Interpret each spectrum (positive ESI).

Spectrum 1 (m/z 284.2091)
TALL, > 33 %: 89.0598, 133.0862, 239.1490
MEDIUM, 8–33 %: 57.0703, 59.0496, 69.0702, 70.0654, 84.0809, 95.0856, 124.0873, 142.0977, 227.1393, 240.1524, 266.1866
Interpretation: Small ions: 142.0977 C6H12N3O+, 124.0873 C6H10N3+, 95.0856 C7H11+, 84.0809 C5H10N+, 70.0654 C4H8N+, 69.0702 C5H9+, 59.0496 C3H7O+, 57.0703 C4H9+. Retention 56 s.

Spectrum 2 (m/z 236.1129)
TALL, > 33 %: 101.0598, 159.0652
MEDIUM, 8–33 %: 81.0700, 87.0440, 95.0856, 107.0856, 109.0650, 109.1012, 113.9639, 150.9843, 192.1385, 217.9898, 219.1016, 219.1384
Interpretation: Tentative composition C9H18NO6+. Retention 175 s.
Possible structures for C9H14O6 [M+NH4]+ (probability): 30% triacetin, CC(=O)OCC(COC(C)=O)OC(C)=O | 3% 3,3-diacetyloxypropyl acetate, CC(=O)OCCC(OC(C)=O)OC(C)=O | 67% something else
Peak formulas, by exact mass: 159.0652: C7H11O4+ loss of C2H7NO2 | 109.1012: C8H13+ | 109.0650: C7H9O+ | 107.0856: C8H11+ | 101.0598: C5H9O2+ | 95.0856: C7H11+ | 87.0440: C4H7O2+ | 81.0700: C6H9+

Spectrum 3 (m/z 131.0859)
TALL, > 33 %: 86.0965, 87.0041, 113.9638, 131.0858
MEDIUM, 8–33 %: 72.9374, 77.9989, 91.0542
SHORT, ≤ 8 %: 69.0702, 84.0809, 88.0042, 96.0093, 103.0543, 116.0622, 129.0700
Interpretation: Small ions: 91.0542 C7H7+. Retention 152 s.

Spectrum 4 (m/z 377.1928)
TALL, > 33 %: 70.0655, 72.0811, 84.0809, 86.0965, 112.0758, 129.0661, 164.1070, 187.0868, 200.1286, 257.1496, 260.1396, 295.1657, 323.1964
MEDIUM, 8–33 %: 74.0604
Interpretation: Small ions: 164.1070 C10H14NO+, 129.0661 C5H9N2O2+, 112.0758 C6H10NO+, 86.0965 C5H12N+, 84.0809 C5H10N+, 74.0604 C3H8NO+, 72.0811 C4H10N+, 70.0655 C4H8N+. Candidate ion formulas, none certain: C17H25N6O4+, score 0.15. Retention 126 s.

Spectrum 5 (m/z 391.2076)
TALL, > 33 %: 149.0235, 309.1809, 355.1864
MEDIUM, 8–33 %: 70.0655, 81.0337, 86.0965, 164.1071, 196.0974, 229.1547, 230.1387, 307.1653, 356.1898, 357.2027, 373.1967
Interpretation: Tentative composition C17H31N2O8+. This spectrum alone may not be enough to confirm it. Retention 44 s.
Peak formulas, by exact mass: 373.1967: C17H29N2O7+ loss of H2O | 355.1864: C17H27N2O6+ loss of 2 H2O | 309.1809: C16H25N2O4+ loss of CH6O4 | 307.1653: C16H23N2O4+ loss of CH8O4 | 230.1387: C11H20NO4+ | 229.1547: C11H21N2O3+ | 196.0974: C10H14NO3+ | 164.1071: C10H14NO+ | 149.0235: C8H5O3+ | 86.0965: C5H12N+ | 81.0337: C5H5O+ | 70.0655: C4H8N+

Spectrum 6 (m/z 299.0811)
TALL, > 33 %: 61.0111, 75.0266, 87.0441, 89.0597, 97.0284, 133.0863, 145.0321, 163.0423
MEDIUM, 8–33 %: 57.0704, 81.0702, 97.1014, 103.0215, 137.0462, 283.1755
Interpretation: [M+H]+ of C11H14N4O4S; best candidate, uncertain: 5'-Methylthioinosine, CSCC1OC(n2cnc3c(=O)[nH]cnc32)C(O)C1O. Retention 95 s.
Possible structures for C11H14N4O4S [M+H]+ (probability): 62% 5'-Methylthioinosine, CSCC1OC(n2cnc3c(=O)[nH]cnc32)C(O)C1O | 5% CSC1OC(Cn2cnc3c(=O)[nH]cnc32)C(O)C1O | 33% something else
Peak formulas, by exact mass: 163.0423: C6H11O3S+ | 145.0321: C6H9O2S+ | 137.0462: C5H5N4O+ | 103.0215: C4H7OS+ | 97.1014: C7H13+ | 97.0284: C5H5O2+ | 89.0597: C4H9O2+ | 87.0441: C4H7O2+ | 81.0702: C6H9+ | 75.0266: C3H7S+ | 61.0111: C2H5S+ | 57.0704: C4H9+

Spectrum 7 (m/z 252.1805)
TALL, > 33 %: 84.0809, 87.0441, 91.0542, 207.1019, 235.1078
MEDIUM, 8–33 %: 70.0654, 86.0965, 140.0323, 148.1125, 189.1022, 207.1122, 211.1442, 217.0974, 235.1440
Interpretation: Tentative composition C11H26NO5+. Retention 124 s.

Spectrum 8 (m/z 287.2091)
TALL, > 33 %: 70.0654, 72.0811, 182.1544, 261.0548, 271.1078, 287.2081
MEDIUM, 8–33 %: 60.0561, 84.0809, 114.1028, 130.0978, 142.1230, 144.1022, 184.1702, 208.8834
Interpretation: Tentative composition C13H27N4O3+. Retention 68 s.
Peak formulas, by exact mass: 287.2081: precursor | 184.1702: C11H22NO+ | 182.1544: C11H20NO+ | 144.1022: C7H14NO2+ | 142.1230: C8H16NO+ | 130.0978: C5H12N3O+ | 114.1028: C5H12N3+ | 84.0809: C5H10N+ | 72.0811: C4H10N+ | 70.0654: C4H8N+

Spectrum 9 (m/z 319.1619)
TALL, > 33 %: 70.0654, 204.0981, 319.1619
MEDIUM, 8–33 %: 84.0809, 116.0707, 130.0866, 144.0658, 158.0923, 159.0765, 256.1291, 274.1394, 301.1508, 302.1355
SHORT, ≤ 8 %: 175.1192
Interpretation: C12H23N4O6+; most likely C12H22N4O6 as [M+H]+. No structure assigned. Likely class: Carboxylic acids and derivatives. Retention 18 s.
Possible structures for C12H22N4O6 [M+H]+ (probability): 32% Imidazolone A, NC(CCCN=C1NC(=O)C(CC(O)C(O)CO)N1)C(=O)O | 9% NC1=NC(CC(O)C(O)CO)C(=O)N1CCCC(N)C(=O)O | 7% N=C1NC(=O)C(CC(O)C(O)CO)N1CCCC(N)C(=O)O | 4% CC1(O)NC(=NCCCC(N)C(=O)O)NC(C)(C(=O)O)C1O | 48% something else
Peak formulas, by exact mass: 319.1619: precursor | 302.1355: C12H20N3O6+ loss of NH3 | 301.1508: C12H21N4O5+ loss of H2O | 274.1394: C11H20N3O5+ loss of CH3NO | 256.1291: C11H18N3O4+ loss of CH5NO2 | 204.0981: C7H14N3O4+ | 175.1192: C6H15N4O2+ | 159.0765: C6H11N2O3+ | 158.0923: C6H12N3O2+ | 144.0658: C6H10NO3+ | 130.0866: C6H12NO2+ | 116.0707: C5H10NO2+ | 84.0809: C5H10N+ | 70.0654: C4H8N+

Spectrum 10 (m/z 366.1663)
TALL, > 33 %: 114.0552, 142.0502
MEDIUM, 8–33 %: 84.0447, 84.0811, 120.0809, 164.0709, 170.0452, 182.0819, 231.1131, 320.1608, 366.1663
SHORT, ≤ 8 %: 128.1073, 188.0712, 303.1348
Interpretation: C17H24N3O6+; most likely C17H23N3O6 as [M+H]+. No structure assigned. A better scan would help confirm this. Retention 80 s.
Peak formulas, by exact mass: 366.1663: precursor | 320.1608: C16H22N3O4+ loss of CH2O2 | 303.1348: C16H19N2O4+ loss of CH5NO2 | 231.1131: C13H15N2O2+ | 188.0712: C11H10NO2+ | 182.0819: C9H12NO3+ | 170.0452: C7H8NO4+ | 164.0709: C9H10NO2+ | 142.0502: C6H8NO3+ | 128.1073: C7H14NO+ | 120.0809: C8H10N+ | 114.0552: C5H8NO2+ | 84.0811: C5H10N+ | 84.0447: C4H6NO+

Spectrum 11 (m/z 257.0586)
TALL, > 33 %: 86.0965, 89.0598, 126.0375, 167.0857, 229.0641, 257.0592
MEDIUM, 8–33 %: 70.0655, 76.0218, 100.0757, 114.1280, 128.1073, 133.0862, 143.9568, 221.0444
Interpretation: Neutral losses: CO to 229.0641. Small ions: 100.0757 C5H10NO+, 89.0598 C4H9O2+, 70.0655 C4H8N+. Retention 73 s.

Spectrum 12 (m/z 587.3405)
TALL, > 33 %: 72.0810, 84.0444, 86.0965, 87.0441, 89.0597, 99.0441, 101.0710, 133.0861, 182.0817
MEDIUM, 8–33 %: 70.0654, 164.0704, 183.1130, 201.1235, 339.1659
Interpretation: Tentative composition C26H47N6O9+. Retention 161 s.
Peak formulas, by exact mass: 201.1235: C9H17N2O3+ | 183.1130: C9H15N2O2+ | 182.0817: C9H12NO3+ | 164.0704: C9H10NO2+ | 133.0861: C6H13O3+ | 101.0710: C4H9N2O+ | 99.0441: C5H7O2+ | 89.0597: C4H9O2+ | 87.0441: C4H7O2+ | 86.0965: C5H12N+ | 84.0444: C4H6NO+ | 72.0810: C4H10N+ | 70.0654: C4H8N+

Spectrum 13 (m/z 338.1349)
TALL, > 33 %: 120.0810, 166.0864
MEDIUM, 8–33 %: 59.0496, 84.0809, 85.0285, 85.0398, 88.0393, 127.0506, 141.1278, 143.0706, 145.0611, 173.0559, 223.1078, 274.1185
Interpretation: [M+H]+ of C15H19N3O6; a weak lead is Asp-Gly-Phe, NC(CC(=O)O)C(=O)NCC(=O)NC(Cc1ccccc1)C(=O)O or something close to it. Retention 92 s.
Possible structures for C15H19N3O6 [M+H]+ (probability): 58% Asp-Gly-Phe, NC(CC(=O)O)C(=O)NCC(=O)NC(Cc1ccccc1)C(=O)O | 42% something else
Peak formulas, by exact mass: 274.1185: C14H16N3O3+ loss of CH2O2 + H2O | 223.1078: C11H15N2O3+ | 173.0559: C6H9N2O4+ | 166.0864: C9H12NO2+ | 145.0611: C5H9N2O3+ | 143.0706: C7H11O3+ | 141.1278: C9H17O+ | 127.0506: C5H7N2O2+ | 120.0810: C8H10N+ | 88.0393: C3H6NO2+ | 85.0398: C3H5N2O+ | 85.0285: C4H5O2+ | 84.0809: C5H10N+ | 59.0496: C3H7O+

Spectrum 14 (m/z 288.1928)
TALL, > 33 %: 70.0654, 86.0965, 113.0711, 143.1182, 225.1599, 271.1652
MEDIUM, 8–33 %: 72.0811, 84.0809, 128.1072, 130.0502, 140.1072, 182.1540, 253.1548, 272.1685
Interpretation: C13H26N3O4+; most likely C13H25N3O4 as [M+H]+. No structure assigned. Retention 118 s.
Peak formulas, by exact mass: 271.1652: C13H23N2O4+ loss of NH3 | 253.1548: C13H21N2O3+ loss of H2O + NH3 | 225.1599: C12H21N2O2+ loss of CH5NO2 | 182.1540: C11H20NO+ | 143.1182: C7H15N2O+ | 140.1072: C8H14NO+ | 130.0502: C5H8NO3+ | 128.1072: C7H14NO+ | 113.0711: C5H9N2O+ | 86.0965: C5H12N+ | 84.0809: C5H10N+ | 72.0811: C4H10N+ | 70.0654: C4H8N+

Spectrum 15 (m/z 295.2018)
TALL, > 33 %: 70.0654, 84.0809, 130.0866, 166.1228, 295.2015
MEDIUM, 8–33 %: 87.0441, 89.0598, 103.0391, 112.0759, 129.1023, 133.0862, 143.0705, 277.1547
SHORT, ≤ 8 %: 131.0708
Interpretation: Tentative composition C16H27N2O3+. Retention 119 s.
Peak formulas, by exact mass: 295.2015: precursor | 166.1228: C10H16NO+ | 143.0705: C7H11O3+ | 131.0708: C6H11O3+ | 130.0866: C6H12NO2+ | 129.1023: C6H13N2O+ | 112.0759: C6H10NO+ | 103.0391: C4H7O3+ | 87.0441: C4H7O2+ | 84.0809: C5H10N+ | 70.0654: C4H8N+

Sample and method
Species: Homo sapiens
Acquired on: Q Exactive
Study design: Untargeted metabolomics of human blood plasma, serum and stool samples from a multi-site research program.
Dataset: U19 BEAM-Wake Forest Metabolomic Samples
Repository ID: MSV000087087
